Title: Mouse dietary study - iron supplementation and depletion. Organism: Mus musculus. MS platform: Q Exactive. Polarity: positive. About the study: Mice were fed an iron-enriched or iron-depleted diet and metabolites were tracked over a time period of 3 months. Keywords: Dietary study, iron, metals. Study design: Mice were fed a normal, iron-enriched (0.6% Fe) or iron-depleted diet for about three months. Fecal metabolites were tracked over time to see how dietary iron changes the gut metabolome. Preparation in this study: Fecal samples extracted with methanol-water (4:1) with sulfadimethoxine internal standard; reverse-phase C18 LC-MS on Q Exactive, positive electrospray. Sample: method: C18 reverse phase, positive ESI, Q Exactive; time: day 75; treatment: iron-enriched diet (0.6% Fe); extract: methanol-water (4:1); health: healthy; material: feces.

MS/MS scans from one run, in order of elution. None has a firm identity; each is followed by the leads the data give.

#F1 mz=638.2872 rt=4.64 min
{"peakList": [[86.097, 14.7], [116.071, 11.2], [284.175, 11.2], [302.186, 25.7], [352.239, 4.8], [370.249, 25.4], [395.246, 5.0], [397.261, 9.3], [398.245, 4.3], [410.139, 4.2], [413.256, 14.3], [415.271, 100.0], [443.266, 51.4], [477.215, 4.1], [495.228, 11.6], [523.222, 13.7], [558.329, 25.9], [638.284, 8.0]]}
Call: Candidate ion formulas, none certain: C37H40N3O7+ 0.09. Low-mass fragments fit 116.071 C5H10NO2+, 86.097 C5H12N+.

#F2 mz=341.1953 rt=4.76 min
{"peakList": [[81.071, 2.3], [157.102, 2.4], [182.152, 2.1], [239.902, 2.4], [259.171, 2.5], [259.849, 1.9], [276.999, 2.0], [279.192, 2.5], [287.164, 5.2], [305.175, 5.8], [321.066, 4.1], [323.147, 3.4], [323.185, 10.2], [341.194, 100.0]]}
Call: Neutral losses: H2O to 323.185, 2 H2O to 305.175, 3 H2O to 287.164. Low-mass fragments fit 157.102 C12H13+, 81.071 C6H9+.

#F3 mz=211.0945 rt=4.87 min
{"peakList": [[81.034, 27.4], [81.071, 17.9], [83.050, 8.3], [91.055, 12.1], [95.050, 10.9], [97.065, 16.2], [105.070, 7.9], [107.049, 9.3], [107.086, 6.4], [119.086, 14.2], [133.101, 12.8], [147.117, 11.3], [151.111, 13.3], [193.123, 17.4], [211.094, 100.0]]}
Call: Likely formula C9H16O4 ([M+Na]+, ion C9H16NaO4+). Class: Fatty Acyls. Another ion of the same compound would help confirm this.
Assigned peaks: 81.034 C5H5O+; 81.071 C6H9+; 83.050 C5H7O+; 91.055 C7H7+; 95.050 C6H7O+; 97.065 C6H9O+; 105.070 C8H9+; 107.049 C7H7O+; 107.086 C8H11+; 119.086 C9H11+ loss of H5NaO4; 211.094 C9H16NaO4+ (precursor)

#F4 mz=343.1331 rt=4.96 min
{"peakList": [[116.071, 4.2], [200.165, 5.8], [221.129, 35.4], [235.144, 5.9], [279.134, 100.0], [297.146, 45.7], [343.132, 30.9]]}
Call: Candidate ion formulas, none certain: C15H23N2O5S+ 0.30.

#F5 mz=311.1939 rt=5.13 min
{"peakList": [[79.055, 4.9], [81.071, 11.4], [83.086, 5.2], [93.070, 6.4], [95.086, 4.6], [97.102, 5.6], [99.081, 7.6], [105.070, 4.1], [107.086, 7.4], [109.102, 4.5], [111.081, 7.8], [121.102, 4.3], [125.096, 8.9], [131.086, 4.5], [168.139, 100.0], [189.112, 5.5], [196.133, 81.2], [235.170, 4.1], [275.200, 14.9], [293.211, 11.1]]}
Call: Low-mass fragments fit 111.081 C7H11O+, 107.086 C8H11+, 99.081 C6H11O+, 97.102 C7H13+, 93.070 C7H9+, 83.086 C6H11+, 81.071 C6H9+.

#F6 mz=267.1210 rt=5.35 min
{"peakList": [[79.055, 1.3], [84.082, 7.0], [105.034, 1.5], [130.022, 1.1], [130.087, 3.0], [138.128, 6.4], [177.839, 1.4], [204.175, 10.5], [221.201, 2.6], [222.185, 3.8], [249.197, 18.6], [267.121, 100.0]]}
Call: Low-mass fragments fit 130.087 C6H12NO2+, 84.082 C5H10N+, 79.055 C6H7+. Possible markers: 84.082 (lysine or pipecolate immonium).

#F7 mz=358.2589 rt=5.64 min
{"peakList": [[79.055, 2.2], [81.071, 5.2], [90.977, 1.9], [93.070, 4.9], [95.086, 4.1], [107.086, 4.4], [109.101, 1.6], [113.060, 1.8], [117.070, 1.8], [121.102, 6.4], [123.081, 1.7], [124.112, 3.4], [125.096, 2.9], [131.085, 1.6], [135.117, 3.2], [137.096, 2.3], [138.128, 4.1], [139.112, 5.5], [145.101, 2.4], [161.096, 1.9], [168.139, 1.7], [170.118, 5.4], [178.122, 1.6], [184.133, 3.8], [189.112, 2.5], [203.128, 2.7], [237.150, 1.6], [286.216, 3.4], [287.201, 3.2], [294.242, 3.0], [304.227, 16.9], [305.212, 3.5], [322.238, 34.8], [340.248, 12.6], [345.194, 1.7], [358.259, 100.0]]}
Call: Likely formula C19H35NO5 ([M+H]+, ion C19H36NO5+).
Assigned peaks: 79.055 C6H7+; 81.071 C6H9+; 93.070 C7H9+; 95.086 C7H11+; 107.086 C8H11+; 109.101 C8H13+; 113.060 C6H9O2+; 117.070 C9H9+; 121.102 C9H13+; 123.081 C8H11O+; 124.112 C8H14N+; 125.096 C8H13O+; 131.085 C10H11+; 135.117 C10H15+; 137.096 C9H13O+; 138.128 C9H16N+; 139.112 C9H15O+; 145.101 C11H13+; 161.096 C11H13O+; 168.139 C10H18NO+; 170.118 C9H16NO2+; 189.112 C9H17O4+; 286.216 C19H28NO+ loss of H8O4; 287.201 C19H27O2+ loss of H9NO3; 304.227 C19H30NO2+ loss of 3 H2O; 305.212 C19H29O3+ loss of 2 H2O + NH3; 322.238 C19H32NO3+ loss of 2 H2O; 358.259 C19H36NO5+ (precursor)

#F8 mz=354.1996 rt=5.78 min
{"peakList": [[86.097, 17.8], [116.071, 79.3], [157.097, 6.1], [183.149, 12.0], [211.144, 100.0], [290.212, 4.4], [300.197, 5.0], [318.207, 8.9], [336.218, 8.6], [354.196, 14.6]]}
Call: Low-mass fragments fit 116.071 C5H10NO2+, 86.097 C5H12N+. Possible markers: 86.097 (leucine or isoleucine immonium).

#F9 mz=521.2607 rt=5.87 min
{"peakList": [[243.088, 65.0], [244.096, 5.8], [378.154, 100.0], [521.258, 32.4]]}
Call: Candidate ion formulas, none certain: C25H37N4O8+ 0.39.

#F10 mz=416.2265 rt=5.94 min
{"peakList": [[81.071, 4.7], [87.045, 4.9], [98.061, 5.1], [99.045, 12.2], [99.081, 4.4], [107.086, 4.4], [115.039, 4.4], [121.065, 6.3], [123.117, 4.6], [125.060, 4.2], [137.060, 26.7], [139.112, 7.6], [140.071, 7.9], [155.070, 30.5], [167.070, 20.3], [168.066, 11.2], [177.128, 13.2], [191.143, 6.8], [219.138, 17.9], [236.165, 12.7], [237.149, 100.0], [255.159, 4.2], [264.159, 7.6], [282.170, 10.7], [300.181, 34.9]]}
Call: Tentative composition C20H34NO8+.
Assigned peaks: 81.071 C6H9+; 87.045 C4H7O2+; 98.061 C5H8NO+; 99.045 C5H7O2+; 99.081 C6H11O+; 107.086 C8H11+; 115.039 C5H7O3+; 121.065 C8H9O+; 123.117 C9H15+; 125.060 C7H9O2+; 137.060 C8H9O2+; 139.112 C9H15O+; 140.071 C7H10NO2+; 155.070 C8H11O3+; 167.070 C9H11O3+; 168.066 C8H10NO3+; 177.128 C12H17O+; 191.143 C13H19O+; 219.138 C14H19O2+; 236.165 C14H22NO2+; 237.149 C14H21O3+; 300.181 C15H26NO5+

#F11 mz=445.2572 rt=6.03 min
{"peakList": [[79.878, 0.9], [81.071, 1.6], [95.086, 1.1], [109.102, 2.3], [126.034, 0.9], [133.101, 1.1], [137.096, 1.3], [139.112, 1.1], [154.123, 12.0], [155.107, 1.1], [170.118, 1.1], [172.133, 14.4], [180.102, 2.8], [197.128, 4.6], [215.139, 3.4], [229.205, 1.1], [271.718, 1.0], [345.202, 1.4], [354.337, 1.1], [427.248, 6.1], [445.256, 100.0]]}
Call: Composition C24H38NaO6+; not identified further. Another ion of the same compound would help confirm this.

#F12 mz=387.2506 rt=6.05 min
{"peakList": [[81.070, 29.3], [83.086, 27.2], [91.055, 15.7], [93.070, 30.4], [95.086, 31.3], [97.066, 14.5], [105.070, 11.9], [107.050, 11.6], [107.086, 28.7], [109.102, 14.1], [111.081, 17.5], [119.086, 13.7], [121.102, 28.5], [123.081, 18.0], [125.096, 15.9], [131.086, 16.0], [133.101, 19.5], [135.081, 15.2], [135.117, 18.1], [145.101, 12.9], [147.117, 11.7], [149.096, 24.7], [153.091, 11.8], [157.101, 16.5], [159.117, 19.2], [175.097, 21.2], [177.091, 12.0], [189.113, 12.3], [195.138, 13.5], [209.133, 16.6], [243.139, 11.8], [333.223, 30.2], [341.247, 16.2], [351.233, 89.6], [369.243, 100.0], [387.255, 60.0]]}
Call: Neutral losses: CH2O2 to 341.247. Low-mass fragments fit 159.117 C12H15+, 157.101 C12H13+, 147.117 C11H15+, 145.101 C11H13+, 135.117 C10H15+, 133.101 C10H13+, 131.086 C10H11+, 121.102 C9H13+, 119.086 C9H11+, 111.081 C7H11O+, 109.102 C8H13+, 107.086 C8H11+, 107.050 C7H7O+, 105.070 C8H9+, 97.066 C6H9O+, 95.086 C7H11+, 93.070 C7H9+, 91.055 C7H7+, 83.086 C6H11+, 81.070 C6H9+. Possible markers: 91.055 (benzyl or tropylium).

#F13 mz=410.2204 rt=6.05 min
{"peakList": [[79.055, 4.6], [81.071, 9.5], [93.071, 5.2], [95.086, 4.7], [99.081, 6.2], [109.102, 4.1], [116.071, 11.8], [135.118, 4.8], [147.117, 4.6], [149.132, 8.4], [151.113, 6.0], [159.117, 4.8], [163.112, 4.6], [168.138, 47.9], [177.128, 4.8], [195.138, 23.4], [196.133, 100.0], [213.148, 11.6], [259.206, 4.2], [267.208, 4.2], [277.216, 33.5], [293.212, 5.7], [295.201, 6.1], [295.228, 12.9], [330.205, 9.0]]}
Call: Tentative composition C18H36NO7S+. This scan alone may not settle the call.
Assigned peaks: 79.055 C6H7+; 81.071 C6H9+; 93.071 C7H9+; 95.086 C7H11+; 99.081 C6H11O+; 109.102 C8H13+; 135.118 C10H15+; 147.117 C11H15+; 149.132 C11H17+; 151.113 C10H15O+; 159.117 C12H15+; 163.112 C11H15O+; 168.138 C10H18NO+; 177.128 C12H17O+; 195.138 C12H19O2+; 196.133 C11H18NO2+

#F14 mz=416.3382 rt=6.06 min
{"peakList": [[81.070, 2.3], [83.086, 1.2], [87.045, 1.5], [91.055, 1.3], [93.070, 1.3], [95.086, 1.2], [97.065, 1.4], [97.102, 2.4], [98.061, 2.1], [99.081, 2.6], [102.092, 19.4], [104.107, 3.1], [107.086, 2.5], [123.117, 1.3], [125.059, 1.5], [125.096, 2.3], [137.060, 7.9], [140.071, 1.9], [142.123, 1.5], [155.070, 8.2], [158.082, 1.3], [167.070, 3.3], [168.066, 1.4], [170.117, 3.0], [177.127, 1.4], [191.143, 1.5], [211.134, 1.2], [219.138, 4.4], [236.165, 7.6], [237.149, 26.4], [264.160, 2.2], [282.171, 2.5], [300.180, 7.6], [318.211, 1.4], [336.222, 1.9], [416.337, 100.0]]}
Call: Candidate ion formulas, none certain: C23H46NO5+ 0.46. Low-mass fragments fit 107.086 C8H11+, 104.107 C5H14NO+, 102.092 C5H12NO+, 99.081 C6H11O+, 98.061 C5H8NO+, 97.102 C7H13+, 97.065 C6H9O+, 87.045 C4H7O2+, 81.070 C6H9+.

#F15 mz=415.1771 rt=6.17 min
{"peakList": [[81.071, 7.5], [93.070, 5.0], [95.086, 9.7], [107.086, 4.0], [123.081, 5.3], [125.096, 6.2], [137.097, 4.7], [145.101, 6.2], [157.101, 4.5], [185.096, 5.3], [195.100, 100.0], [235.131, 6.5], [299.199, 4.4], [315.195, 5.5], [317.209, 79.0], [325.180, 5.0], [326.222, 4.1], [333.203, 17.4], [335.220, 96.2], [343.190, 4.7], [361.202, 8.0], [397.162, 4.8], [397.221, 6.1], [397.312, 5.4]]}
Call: Tentative composition C18H32NaO7S+. Another ion of the same compound would help confirm this.
Assigned peaks: 81.071 C6H9+; 93.070 C7H9+; 95.086 C7H11+; 107.086 C8H11+; 123.081 C8H11O+; 125.096 C8H13O+; 137.097 C9H13O+; 145.101 C11H13+; 185.096 C13H13O+; 195.100 C9H16NaO3+; 235.131 C12H20NaO3+; 317.209 C18H30NaO3+ loss of H2O4S; 333.203 C18H30NaO4+ loss of H2O3S; 335.220 C18H32NaO4+ loss of SO3

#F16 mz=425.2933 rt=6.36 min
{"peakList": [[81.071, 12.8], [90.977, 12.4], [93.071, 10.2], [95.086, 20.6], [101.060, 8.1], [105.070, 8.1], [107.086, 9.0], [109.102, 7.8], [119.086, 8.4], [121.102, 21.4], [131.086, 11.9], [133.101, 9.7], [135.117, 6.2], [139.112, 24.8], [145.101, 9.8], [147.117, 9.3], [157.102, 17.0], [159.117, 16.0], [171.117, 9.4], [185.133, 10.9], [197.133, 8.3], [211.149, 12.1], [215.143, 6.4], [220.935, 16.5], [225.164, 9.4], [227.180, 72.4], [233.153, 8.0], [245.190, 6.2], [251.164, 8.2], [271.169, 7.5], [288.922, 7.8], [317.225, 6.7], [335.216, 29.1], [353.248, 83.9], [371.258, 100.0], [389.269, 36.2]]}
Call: Candidate ion formulas, none certain: C23H42N2O3P+ 0.20. Low-mass fragments fit 171.117 C13H15+, 159.117 C12H15+, 157.102 C12H13+, 147.117 C11H15+, 135.117 C10H15+, 133.101 C10H13+, 131.086 C10H11+, 121.102 C9H13+, 119.086 C9H11+, 109.102 C8H13+, 107.086 C8H11+, 105.070 C8H9+, 101.060 C5H9O2+, 95.086 C7H11+, 93.071 C7H9+, 81.071 C6H9+.
